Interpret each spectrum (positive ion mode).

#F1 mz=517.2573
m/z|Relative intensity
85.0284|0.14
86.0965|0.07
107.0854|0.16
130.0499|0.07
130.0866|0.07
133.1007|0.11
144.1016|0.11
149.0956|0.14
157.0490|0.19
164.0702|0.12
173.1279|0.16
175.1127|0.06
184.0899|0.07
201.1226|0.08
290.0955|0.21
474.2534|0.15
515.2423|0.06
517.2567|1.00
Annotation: By mass alone: 173.1279 C8H17N2O2+, 149.0956 C10H13O+, 144.1016 C7H14NO2+, 133.1007 C10H13+, 130.0499 C5H8NO3+, 107.0854 C8H11+, 86.0965 C5H12N+, 85.0284 C4H5O2+. No formula scored well. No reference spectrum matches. tR 215 s.

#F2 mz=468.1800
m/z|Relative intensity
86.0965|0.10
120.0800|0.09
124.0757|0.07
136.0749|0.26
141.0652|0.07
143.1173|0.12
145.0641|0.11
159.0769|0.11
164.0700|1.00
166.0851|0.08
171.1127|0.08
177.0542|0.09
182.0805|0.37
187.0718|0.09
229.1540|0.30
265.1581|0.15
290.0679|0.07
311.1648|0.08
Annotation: By mass alone: 171.1127 C8H15N2O2+, 143.1173 C7H15N2O+, 141.0652 C6H9N2O2+, 124.0757 C7H10NO+, 120.0800 C8H10N+, 86.0965 C5H12N+. No formula scored well. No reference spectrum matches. tR 215 s.

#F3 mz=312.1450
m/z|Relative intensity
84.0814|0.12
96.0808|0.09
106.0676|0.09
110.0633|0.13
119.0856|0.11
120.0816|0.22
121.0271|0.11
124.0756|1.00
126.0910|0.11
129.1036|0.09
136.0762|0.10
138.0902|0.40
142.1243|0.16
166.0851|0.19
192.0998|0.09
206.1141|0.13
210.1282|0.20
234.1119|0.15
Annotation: By mass alone: 126.0910 C7H12NO+, 124.0756 C7H10NO+, 119.0856 C9H11+, 96.0808 C6H10N+. No formula scored well. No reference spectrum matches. tR 218 s.

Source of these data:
Organism or sample type: Mus musculus
MS platform: maXis
Preparation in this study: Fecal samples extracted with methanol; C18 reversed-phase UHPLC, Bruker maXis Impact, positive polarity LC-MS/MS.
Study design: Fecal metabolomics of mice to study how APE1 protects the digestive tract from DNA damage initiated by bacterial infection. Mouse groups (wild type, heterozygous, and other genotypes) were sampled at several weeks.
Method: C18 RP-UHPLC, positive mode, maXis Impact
Material: feces
Extract: methanol
Project: SEED Mouse Fecal
